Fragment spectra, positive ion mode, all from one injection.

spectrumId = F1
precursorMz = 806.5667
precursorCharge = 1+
146.9817; I=999 (C2H5NaO4P+)
184.0733; I=723
86.0965; I=569 (C5H12N+)
623.5006; I=284
747.4942; I=106 (C41H73NaO8P+ (loss of C3H9N))
95.0855; I=104 (C7H11+)
81.0701; I=88 (C6H9+)
67.0545; I=79 (C5H7+)
806.5634; I=72 (precursor)
624.5067; I=67
601.5194; I=59
124.9997; I=57
69.0702; I=53 (C5H9+)
93.0700; I=50 (C7H9+)
109.1012; I=43 (C8H13+)
83.0855; I=42 (C6H11+)
57.0703; I=40 (C4H9+)
71.0732; I=40
END
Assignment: C44H82NNaO8P+; most likely C44H82NO8P as [M+Na]+. No structure assigned. Class: Glycerophospholipids. (p = 0.82). Retention 8.3 min.

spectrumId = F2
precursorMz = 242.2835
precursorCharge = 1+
242.2838; I=999 (precursor)
71.0859; I=254 (C5H11+)
57.0703; I=235 (C4H9+)
159.9698; I=104
85.1013; I=96 (C6H13+)
131.9743; I=61
189.0813; I=50
161.9454; I=49
141.9585; I=43
53.9282; I=42
204.0587; I=42
113.9642; I=41
161.0853; I=37
51.9084; I=32
END
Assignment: Composition C16H36N+; not identified further. Class: Organonitrogen compounds. A better scan would help confirm this. (p = 0.97). Retention 8.3 min.

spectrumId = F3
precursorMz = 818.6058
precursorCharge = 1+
184.0732; I=999 (C5H15NO4P+)
86.0964; I=163 (C5H12N+)
146.9818; I=102
185.0762; I=63
124.9997; I=52 (C2H6O4P+)
END
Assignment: C48H85NO7P+; most likely C48H84NO7P as [M+H]+. No structure assigned. Class: Glycerophospholipids. (p = 0.88). Retention 8.7 min.

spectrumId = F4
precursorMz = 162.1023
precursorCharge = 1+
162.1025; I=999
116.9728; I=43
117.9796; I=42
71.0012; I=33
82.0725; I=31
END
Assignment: Ion formula probably C9H12N3+. Retention 8.9 min.

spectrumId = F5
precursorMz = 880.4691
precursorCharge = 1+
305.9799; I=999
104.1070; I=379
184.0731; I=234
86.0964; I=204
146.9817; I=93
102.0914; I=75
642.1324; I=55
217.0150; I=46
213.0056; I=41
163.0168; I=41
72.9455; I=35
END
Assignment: Unassigned. Retention 8.9 min.

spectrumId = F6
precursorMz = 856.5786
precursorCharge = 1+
146.9817; I=999 (C2H5NaO4P+)
86.0963; I=644 (C5H12N+)
673.5173; I=496
184.0732; I=155
797.5040; I=131
405.2141; I=76
405.1568; I=71
280.1041; I=65
131.1660; I=59
63.9122; I=56
77.0405; I=55
END
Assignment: Probably PC 40:6, C48H84NO8P, as [M+Na]+. (p = 0.85). Retention 8.9 min.

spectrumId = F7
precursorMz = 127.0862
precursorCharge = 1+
85.0761; I=999 (C4H9N2+ (loss of C2H2O))
127.0867; I=860 (precursor)
59.0608; I=803 (C2H7N2+ (loss of C4H4O))
58.0655; I=362 (C3H8N+ (loss of C3H3NO))
85.0396; I=323 (C3H5N2O+ (loss of C3H6))
84.9598; I=141
60.0448; I=131 (C2H6NO+ (loss of C4H5N))
68.0497; I=130 (C4H6N+ (loss of C2H5NO))
109.0758; I=127 (C6H9N2+ (loss of H2O))
82.0651; I=123 (C5H8N+ (loss of CH3NO))
92.0182; I=116
86.0600; I=110 (C4H8NO+ (loss of C2H3N))
99.0915; I=108 (C5H11N2+ (loss of CO))
69.0338; I=107 (C4H5O+ (loss of C2H6N2))
100.0754; I=107 (C5H10NO+ (loss of HCN))
70.0650; I=77 (C4H8N+ (loss of C2H3NO))
110.0601; I=71 (C6H8NO+ (loss of NH3))
84.0447; I=65 (C4H6NO+ (loss of C2H5N))
END
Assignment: Tentatively 2,4-dimethyl-4,5-dihydro-1H-pyrimidin-6-one, CC1=NC(C)CC(=O)N1 (C6H10N2O, [M+H]+). (p = 0.62). Retention 9.0 min.
Ranked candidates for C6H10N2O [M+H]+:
  2,4-dimethyl-4,5-dihydro-1H-pyrimidin-6-one, CC1=NC(C)CC(=O)N1 0.62
  2-methyl-1,4,5,6-tetrahydro-1,3-diazepin-7-one, CC1=NCCCC(=O)N1 0.04
  something else 0.34

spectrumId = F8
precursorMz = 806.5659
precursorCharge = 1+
146.9817; I=999 (C2H5NaO4P+)
184.0732; I=918
86.0964; I=606 (C5H12N+)
623.5005; I=361
747.4937; I=143 (C41H73NaO8P+ (loss of C3H9N))
806.5657; I=119 (precursor)
95.0854; I=102 (C7H11+)
81.0699; I=88 (C6H9+)
67.0545; I=75 (C5H7+)
624.5054; I=75
601.5176; I=64
93.0699; I=59 (C7H9+)
124.9998; I=48
83.0855; I=47 (C6H11+)
109.1011; I=47 (C8H13+)
71.0857; I=43 (C5H11+)
57.0703; I=41 (C4H9+)
71.0732; I=39
END
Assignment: Ion formula probably C44H82NNaO8P+. Class: Glycerophospholipids. (p = 0.88). Retention 9.3 min.

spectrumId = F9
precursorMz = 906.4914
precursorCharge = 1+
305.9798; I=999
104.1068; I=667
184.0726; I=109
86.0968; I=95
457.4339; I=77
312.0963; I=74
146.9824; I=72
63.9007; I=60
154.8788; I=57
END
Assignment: Not annotated. Retention 9.4 min.

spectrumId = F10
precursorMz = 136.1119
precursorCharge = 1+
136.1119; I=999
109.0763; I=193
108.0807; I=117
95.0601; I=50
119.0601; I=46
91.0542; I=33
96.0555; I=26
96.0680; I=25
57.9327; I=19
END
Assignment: Composition C9H14N+; not identified further. Retention 9.4 min.

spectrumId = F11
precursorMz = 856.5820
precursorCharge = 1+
146.9816; I=999 (C2H5NaO4P+)
86.0964; I=723 (C5H12N+)
673.5179; I=403
184.0734; I=80
797.5114; I=66 (C45H75NaO8P+ (loss of C3H9N))
57.0703; I=64 (C4H9+)
91.0543; I=64 (C7H7+)
71.0857; I=53 (C5H11+)
674.5234; I=53
856.5703; I=48
703.0016; I=47
81.0699; I=45 (C6H9+)
95.0853; I=44 (C7H11+)
341.8601; I=44
528.8113; I=43
93.0695; I=42 (C7H9+)
67.0545; I=40 (C5H7+)
371.2730; I=40
END
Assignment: Probably PC 40:6, C48H84NO8P, as [M+Na]+. (p = 0.89). Retention 9.4 min.

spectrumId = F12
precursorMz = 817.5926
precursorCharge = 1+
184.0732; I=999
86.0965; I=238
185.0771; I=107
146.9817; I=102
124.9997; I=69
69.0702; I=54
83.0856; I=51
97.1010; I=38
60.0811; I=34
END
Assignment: Unassigned. Retention 9.5 min.

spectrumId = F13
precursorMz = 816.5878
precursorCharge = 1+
184.0732; I=999
86.0964; I=199 (C5H12N+)
146.9817; I=101 (C2H5NaO4P+)
124.9996; I=58
185.0770; I=56
69.0701; I=53 (C5H9+)
83.0856; I=45 (C6H11+)
757.5136; I=35
633.5220; I=27
97.1012; I=26
57.0702; I=25
60.0811; I=24
END
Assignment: Ion formula probably C46H84NNaO7P+. Class: Glycerophospholipids. (p = 0.57). Retention 9.5 min.

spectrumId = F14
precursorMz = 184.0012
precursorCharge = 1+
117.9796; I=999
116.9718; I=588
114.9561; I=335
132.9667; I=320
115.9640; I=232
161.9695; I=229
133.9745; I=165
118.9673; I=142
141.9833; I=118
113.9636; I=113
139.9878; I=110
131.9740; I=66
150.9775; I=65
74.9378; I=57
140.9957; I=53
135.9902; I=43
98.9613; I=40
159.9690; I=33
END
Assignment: Reads as inorganic or metal-containing ion. (p = 0.80). Retention 9.7 min.

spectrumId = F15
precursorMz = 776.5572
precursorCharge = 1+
184.0732; I=999 (C5H15NO4P+)
86.0965; I=182 (C5H12N+)
185.0757; I=177
186.0778; I=70
387.2870; I=58 (C25H39O3+)
93.0698; I=57 (C7H9+)
385.2739; I=44 (C25H37O3+)
105.0698; I=38
307.2889; I=38
662.7568; I=38
91.0544; I=37
103.0832; I=36
353.1711; I=35
146.9815; I=34
119.0852; I=33
390.2712; I=33
335.2660; I=33
75.9650; I=33
END
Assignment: Ion formula probably C45H79NO7P+. Retention 9.7 min.

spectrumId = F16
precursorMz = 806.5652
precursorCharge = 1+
184.0732; I=999
146.9816; I=782 (C2H5NaO4P+)
86.0964; I=478 (C5H12N+)
623.4987; I=232
747.4922; I=102 (C41H73NaO8P+ (loss of C3H9N))
81.0699; I=75 (C6H9+)
95.0854; I=72 (C7H11+)
806.5703; I=72 (precursor)
124.9998; I=66
624.5030; I=50
601.5214; I=49
67.0545; I=48 (C5H7+)
71.0732; I=39
93.0696; I=39
57.0702; I=36
83.0857; I=34
69.0703; I=33
109.1012; I=31
END
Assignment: Ion formula probably C44H82NNaO8P+. Class: Glycerophospholipids. (p = 0.60). Retention 9.8 min.

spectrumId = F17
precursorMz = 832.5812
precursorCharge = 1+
146.9816; I=999 (C2H5NaO4P+)
86.0964; I=604 (C5H12N+)
649.5157; I=463
184.0733; I=138
773.5060; I=121 (C43H75NaO8P+ (loss of C3H9N))
650.5197; I=119
832.5756; I=107 (precursor)
95.0854; I=88 (C7H11+)
57.0703; I=69 (C4H9+)
81.0699; I=63 (C6H9+)
341.3055; I=61 (C21H41O3+)
71.0858; I=56 (C5H11+)
67.0544; I=56 (C5H7+)
91.0542; I=48 (C7H7+)
85.1012; I=41 (C6H13+)
71.0733; I=40
105.0699; I=37
93.0700; I=37
END
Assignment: C46H84NNaO8P+; most likely C46H84NO8P as [M+Na]+. No structure assigned. Class: Glycerophospholipids. (p = 0.85). Retention 9.9 min.

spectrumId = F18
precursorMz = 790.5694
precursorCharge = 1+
184.0731; I=999
86.0963; I=363 (C5H12N+)
185.0766; I=326
146.9815; I=251 (C2H5NaO4P+)
186.0780; I=244
57.0703; I=80 (C4H9+)
607.5037; I=59
85.1014; I=59 (C6H13+)
124.9995; I=57
71.0859; I=54 (C5H11+)
404.9543; I=49
731.4985; I=45 (C41H73NaO7P+ (loss of C3H9N))
408.9828; I=44
298.7250; I=43
99.1177; I=40
84.0548; I=34
97.8986; I=34
END
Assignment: Ion formula probably C44H82NNaO7P+. Class: Glycerophospholipids. (p = 0.56). Retention 10.0 min.

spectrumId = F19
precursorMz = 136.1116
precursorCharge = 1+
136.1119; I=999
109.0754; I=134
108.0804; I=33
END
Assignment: Composition C9H14N+; not identified further. Retention 10.1 min.

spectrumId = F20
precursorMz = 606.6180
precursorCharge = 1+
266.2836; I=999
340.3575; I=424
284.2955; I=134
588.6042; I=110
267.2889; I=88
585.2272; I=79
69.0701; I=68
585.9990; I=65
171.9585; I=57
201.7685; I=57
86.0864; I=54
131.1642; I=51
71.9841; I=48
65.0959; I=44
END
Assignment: Ranked ion formulas (unconfirmed): C40H80NO2+, score 0.96. Assuming C40H80NO2+: assigned ions: 588.6042 C40H78NO+, 340.3575 C22H46NO+, 284.2955 C18H38NO+, 266.2836 C18H36N+, 69.0701 C5H9+. Retention 10.7 min.

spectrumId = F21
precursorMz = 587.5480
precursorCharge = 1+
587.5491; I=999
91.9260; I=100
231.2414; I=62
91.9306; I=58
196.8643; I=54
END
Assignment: Composition C36H72N2NaO2+; not identified further. Another ion of the same compound would help confirm this. Retention 10.8 min.

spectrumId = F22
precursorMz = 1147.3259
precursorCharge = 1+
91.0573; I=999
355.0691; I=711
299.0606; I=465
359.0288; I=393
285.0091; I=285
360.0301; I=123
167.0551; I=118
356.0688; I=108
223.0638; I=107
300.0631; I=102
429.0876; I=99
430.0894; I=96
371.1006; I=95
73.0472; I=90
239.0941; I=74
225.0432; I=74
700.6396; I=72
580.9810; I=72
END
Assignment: Reads as siloxane background ion. (p = 0.95). Retention 10.8 min.

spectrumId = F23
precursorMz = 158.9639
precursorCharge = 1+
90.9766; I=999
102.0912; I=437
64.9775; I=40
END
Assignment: Reads as inorganic or metal-containing ion. A better scan would help confirm this. (p = 0.77). Retention 11.3 min.

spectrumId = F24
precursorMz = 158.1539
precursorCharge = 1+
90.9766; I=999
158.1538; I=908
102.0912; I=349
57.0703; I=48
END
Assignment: C9H20NO+; most likely C9H19NO as [M+H]+. No structure assigned. Retention 11.8 min.

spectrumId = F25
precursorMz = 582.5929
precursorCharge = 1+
282.2783; I=999 (C18H36NO+)
281.2947; I=326 (C18H37N2+)
299.3048; I=240 (C18H39N2O+)
537.5350; I=203 (C34H69N2O2+ (loss of C2H7N))
283.2831; I=38
299.3363; I=37
225.9282; I=33
158.9713; I=29
53.9636; I=24
50.9942; I=23
END
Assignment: Tentatively N-[2-(hexadecanoylamino)ethyl]octadecanamide, CCCCCCCCCCCCCCCCCC(=O)NCCNC(=O)CCCCCCCCCCCCCCC or a related isomer (C36H72N2O2, [M+NH4]+). (p = 0.64). Retention 12.4 min.
Ranked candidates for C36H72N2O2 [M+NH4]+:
  N-[2-(hexadecanoylamino)ethyl]octadecanamide, CCCCCCCCCCCCCCCCCC(=O)NCCNC(=O)CCCCCCCCCCCCCCC 0.64
  something else 0.36

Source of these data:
Organism or sample type: Homo sapiens
MS platform: Q Exactive
Dose: dilution factor 0.0625
Extract: 80% ethanol
Material: serum (NIST SRM 1950)
Method: C18 Polar column, Q Exactive, LC-MS/MS
Data set: NIST 1950 Serum SRM serial dilution analyzed with Feature Based Molecular Networking
Tags: Benchmark
